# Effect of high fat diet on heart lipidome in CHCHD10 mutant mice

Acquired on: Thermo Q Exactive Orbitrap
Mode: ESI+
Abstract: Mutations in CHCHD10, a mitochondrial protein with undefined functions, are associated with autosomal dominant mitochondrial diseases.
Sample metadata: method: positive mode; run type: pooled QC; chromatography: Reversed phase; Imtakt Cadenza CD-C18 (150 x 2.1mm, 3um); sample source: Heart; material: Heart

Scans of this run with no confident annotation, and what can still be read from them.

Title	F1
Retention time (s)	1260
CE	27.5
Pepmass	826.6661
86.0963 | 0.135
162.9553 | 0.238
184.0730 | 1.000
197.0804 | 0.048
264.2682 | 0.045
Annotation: Ion C48H93NO7P+, likely [M+H]+ of C48H92NO7P; structure open. Class: Glycerophospholipids. Confidence 0.86. The spectrum may be mixed.
Annotated peaks: 86.0963: C5H12N+ | 197.0804: C10H13O4+ | 264.2682: C18H34N+

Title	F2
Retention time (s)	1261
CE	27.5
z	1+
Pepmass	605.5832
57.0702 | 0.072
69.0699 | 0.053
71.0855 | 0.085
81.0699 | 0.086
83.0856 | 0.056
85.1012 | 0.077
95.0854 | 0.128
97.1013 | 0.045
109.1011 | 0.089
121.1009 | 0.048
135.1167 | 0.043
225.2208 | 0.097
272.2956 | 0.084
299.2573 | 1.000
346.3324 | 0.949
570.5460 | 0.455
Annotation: Precursor loses H2O + NH3 to 570.5460. By mass alone: 109.1011 C8H13+, 95.0854 C7H11+, 85.1012 C6H13+, 83.0856 C6H11+, 81.0699 C6H9+, 71.0855 C5H11+, 69.0699 C5H9+, 57.0702 C4H9+. Formula: undetermined. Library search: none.

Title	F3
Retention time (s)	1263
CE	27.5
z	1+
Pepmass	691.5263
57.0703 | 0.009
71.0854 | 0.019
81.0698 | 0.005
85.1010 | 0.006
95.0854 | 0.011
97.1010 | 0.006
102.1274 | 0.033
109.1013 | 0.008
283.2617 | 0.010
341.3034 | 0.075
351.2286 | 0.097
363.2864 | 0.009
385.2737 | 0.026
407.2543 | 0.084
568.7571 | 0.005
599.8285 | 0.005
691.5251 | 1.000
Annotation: Tentative composition C43H72NaO5+.
Annotated peaks: 57.0703: C4H9+ | 71.0854: C5H11+ | 81.0698: C6H9+ | 85.1010: C6H13+ | 95.0854: C7H11+ | 97.1010: C7H13+ | 109.1013: C8H13+ | 283.2617: C18H35O2+ | 341.3034: C21H41O3+ | 351.2286: C22H32NaO2+ | 363.2864: C21H40NaO3+ | 385.2737: C25H37O3+ | 407.2543: C25H36NaO3+ | 691.5251: C43H72NaO5+ (precursor)

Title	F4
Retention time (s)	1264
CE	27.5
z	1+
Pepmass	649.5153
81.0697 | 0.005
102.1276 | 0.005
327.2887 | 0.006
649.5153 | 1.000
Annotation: Tentative composition C41H70NaO4+.
Annotated peaks: 81.0697: C6H9+ | 327.2887: C20H39O3+ | 649.5153: C41H70NaO4+ (precursor)

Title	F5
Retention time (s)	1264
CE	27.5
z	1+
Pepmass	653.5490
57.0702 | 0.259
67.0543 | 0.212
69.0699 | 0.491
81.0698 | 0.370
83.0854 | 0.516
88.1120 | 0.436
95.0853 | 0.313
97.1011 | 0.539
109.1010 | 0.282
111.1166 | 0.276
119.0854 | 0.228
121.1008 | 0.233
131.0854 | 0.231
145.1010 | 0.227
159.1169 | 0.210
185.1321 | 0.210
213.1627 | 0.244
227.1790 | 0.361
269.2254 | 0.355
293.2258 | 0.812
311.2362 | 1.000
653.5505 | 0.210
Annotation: Tentative composition C43H73O4+. Confidence 0.88.
Annotated peaks: 57.0702: C4H9+ | 67.0543: C5H7+ | 69.0699: C5H9+ | 81.0698: C6H9+ | 83.0854: C6H11+ | 95.0853: C7H11+ | 97.1011: C7H13+ | 109.1010: C8H13+ | 111.1166: C8H15+ | 119.0854: C9H11+ | 121.1008: C9H13+ | 131.0854: C10H11+ | 145.1010: C11H13+ | 159.1169: C12H15+ | 185.1321: C14H17+ | 213.1627: C16H21+ | 227.1790: C17H23+ | 269.2254: C20H29+ | 293.2258: C22H29+ | 311.2362: C22H31O+ | 653.5505: C43H73O4+ (precursor)

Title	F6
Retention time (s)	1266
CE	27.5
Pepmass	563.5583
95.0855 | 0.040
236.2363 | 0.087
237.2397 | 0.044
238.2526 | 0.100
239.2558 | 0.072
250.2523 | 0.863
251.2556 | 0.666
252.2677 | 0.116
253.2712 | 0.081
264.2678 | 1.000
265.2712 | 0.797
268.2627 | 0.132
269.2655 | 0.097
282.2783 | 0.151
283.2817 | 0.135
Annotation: [M+H-H2O]+ of Cer 37:1;O2, C37H73NO3. The selected precursor is its M+1 isotope peak. Confidence 0.92.

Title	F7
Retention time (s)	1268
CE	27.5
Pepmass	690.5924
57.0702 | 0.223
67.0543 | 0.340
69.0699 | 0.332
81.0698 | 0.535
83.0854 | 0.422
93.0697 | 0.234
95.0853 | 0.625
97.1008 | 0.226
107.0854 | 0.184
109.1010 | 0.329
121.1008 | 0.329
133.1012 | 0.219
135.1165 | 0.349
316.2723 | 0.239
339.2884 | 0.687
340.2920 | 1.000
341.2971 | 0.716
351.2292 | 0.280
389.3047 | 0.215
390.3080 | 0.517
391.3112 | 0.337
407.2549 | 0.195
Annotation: By mass alone: 135.1165 C10H15+, 133.1012 C10H13+, 121.1008 C9H13+, 109.1010 C8H13+, 107.0854 C8H11+, 97.1008 C7H13+, 95.0853 C7H11+, 93.0697 C7H9+, 83.0854 C6H11+, 81.0698 C6H9+, 69.0699 C5H9+, 67.0543 C5H7+, 57.0702 C4H9+. Formula: undetermined. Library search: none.

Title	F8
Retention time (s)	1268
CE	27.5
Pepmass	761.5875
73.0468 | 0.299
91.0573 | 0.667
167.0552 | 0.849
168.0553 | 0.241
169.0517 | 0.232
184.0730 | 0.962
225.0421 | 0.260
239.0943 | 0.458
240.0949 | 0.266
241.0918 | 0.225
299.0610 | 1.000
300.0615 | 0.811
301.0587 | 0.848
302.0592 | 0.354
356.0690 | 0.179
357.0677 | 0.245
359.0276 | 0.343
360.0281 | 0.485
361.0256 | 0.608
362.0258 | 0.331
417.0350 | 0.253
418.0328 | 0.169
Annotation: Tentative composition C42H83NO8P+. The selected precursor is its M+1 isotope peak. The spectrum may be mixed.

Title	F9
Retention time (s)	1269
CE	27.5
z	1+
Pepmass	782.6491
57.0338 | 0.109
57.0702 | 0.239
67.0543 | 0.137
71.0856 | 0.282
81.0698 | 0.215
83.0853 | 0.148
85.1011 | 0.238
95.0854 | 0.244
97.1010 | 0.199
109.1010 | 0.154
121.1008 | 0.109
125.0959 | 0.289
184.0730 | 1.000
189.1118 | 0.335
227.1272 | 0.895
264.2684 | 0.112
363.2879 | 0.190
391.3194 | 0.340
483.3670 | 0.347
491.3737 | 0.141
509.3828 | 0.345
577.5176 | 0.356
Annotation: By mass alone: 125.0959 C8H13O+, 121.1008 C9H13+, 109.1010 C8H13+, 97.1010 C7H13+, 95.0854 C7H11+, 85.1011 C6H13+, 83.0853 C6H11+, 81.0698 C6H9+, 71.0856 C5H11+, 67.0543 C5H7+, 57.0702 C4H9+, 57.0338 C3H5O+. Formula: undetermined. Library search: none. The spectrum may be mixed.

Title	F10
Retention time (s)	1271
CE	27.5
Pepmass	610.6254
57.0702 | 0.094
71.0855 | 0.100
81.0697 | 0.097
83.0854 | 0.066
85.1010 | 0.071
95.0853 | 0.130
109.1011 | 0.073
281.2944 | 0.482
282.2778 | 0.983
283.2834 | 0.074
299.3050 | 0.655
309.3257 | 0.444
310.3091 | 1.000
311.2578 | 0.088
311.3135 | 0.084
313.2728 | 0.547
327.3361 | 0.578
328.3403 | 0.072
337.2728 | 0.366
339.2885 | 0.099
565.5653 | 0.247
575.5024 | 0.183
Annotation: By mass alone: 109.1011 C8H13+, 95.0853 C7H11+, 85.1010 C6H13+, 83.0854 C6H11+, 81.0697 C6H9+, 71.0855 C5H11+, 57.0702 C4H9+. Formula: undetermined. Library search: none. The spectrum may be mixed.

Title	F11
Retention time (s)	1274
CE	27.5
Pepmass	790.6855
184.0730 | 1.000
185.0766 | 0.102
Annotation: Probably SM 40:0;O2, C45H93N2O6P, as [M+H]+. The selected precursor is its M+1 isotope peak. Confidence 0.86. The spectrum may be mixed.

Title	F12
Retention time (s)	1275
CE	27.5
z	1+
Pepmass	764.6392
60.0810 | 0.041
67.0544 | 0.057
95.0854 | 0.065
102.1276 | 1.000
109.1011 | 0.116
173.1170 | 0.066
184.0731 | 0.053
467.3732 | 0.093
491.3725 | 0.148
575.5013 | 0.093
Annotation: Tentative composition C46H86NO7+. Confidence 0.54.
Annotated peaks: 67.0544: C5H7+ | 95.0854: C7H11+ | 109.1011: C8H13+ | 173.1170: C9H17O3+ | 467.3732: C28H51O5+ | 491.3725: C30H51O5+ | 575.5013: C37H67O4+

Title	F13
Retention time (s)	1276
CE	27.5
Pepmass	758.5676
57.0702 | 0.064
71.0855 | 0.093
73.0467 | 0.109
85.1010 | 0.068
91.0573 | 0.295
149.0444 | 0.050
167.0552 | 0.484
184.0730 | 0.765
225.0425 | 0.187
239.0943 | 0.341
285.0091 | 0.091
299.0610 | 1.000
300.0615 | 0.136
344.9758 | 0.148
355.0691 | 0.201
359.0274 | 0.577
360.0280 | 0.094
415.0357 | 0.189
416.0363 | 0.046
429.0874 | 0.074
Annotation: Tentative composition C42H81NO8P+. The spectrum may be mixed.

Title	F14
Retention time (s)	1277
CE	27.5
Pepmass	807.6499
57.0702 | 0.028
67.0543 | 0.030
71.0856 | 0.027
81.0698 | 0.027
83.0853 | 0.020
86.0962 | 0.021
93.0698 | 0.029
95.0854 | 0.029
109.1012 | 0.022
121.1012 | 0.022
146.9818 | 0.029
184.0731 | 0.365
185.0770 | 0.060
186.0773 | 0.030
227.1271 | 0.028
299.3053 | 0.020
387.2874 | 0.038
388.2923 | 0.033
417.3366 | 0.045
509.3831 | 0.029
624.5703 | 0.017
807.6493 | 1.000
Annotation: By mass alone: 121.1012 C9H13+, 109.1012 C8H13+, 95.0854 C7H11+, 93.0698 C7H9+, 86.0962 C5H12N+, 83.0853 C6H11+, 81.0698 C6H9+, 71.0856 C5H11+, 67.0543 C5H7+, 57.0702 C4H9+. Formula: undetermined. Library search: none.

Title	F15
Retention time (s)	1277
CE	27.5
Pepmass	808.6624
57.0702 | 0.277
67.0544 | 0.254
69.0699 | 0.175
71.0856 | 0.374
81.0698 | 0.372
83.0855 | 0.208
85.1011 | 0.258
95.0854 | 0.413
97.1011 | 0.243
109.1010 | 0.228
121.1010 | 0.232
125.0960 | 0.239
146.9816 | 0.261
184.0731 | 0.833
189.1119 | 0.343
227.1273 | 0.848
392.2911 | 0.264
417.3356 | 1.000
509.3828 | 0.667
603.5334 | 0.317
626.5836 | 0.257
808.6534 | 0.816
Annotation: By mass alone: 125.0960 C8H13O+, 121.1010 C9H13+, 109.1010 C8H13+, 97.1011 C7H13+, 95.0854 C7H11+, 85.1011 C6H13+, 83.0855 C6H11+, 81.0698 C6H9+, 71.0856 C5H11+, 69.0699 C5H9+, 67.0544 C5H7+, 57.0702 C4H9+. Formula: undetermined. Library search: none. The spectrum may be mixed.

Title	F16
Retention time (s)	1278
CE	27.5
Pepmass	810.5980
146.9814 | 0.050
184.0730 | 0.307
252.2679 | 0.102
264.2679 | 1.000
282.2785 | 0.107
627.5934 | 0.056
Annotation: Probably PC 38:4, C46H84NO8P, as [M+H]+. This scan alone may not settle the call. Confidence 0.88. The spectrum may be mixed.
Annotated peaks: 252.2679: C17H34N+ | 264.2679: C18H34N+ | 282.2785: C18H36NO+

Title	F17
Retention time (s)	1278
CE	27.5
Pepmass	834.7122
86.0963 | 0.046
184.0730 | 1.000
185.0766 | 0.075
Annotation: Probably SM 42:0;O3, C47H97N2O7P, as [M+H]+. The selected precursor is its M+1 isotope peak. Confidence 0.83. The spectrum may be mixed.

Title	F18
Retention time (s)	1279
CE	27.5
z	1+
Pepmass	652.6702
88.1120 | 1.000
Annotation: By mass alone: 88.1120 C5H14N+. Tentative formulas, best first: C41H86N3O2+ (score 0.37, explains 76%). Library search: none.

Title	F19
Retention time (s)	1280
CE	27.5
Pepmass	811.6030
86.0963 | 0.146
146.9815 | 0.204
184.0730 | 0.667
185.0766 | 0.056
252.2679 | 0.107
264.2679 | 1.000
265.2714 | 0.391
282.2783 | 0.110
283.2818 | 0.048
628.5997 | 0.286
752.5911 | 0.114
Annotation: Probably PC 38:4, C46H84NO8P, as [M+H]+. The selected precursor is its M+1 isotope peak. Confidence 0.85. The spectrum may be mixed.

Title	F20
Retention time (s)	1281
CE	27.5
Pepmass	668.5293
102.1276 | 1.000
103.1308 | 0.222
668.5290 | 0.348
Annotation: By mass alone: 102.1276 C6H16N+. Formula: undetermined. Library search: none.

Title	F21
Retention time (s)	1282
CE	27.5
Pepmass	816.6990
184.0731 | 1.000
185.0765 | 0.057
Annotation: Probably SM 42:1;O2, C47H95N2O6P, as [M+H]+. The selected precursor is its M+1 isotope peak. Confidence 0.75. The spectrum may be mixed.

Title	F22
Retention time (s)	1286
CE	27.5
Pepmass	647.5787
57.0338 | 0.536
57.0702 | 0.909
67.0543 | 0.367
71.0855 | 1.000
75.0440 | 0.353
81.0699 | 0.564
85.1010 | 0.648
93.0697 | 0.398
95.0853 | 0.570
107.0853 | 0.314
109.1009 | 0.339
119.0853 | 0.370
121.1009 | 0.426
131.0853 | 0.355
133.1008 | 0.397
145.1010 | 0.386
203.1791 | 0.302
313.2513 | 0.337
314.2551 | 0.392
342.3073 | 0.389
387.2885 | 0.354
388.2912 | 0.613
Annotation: Tentative composition C41H76NO4+.
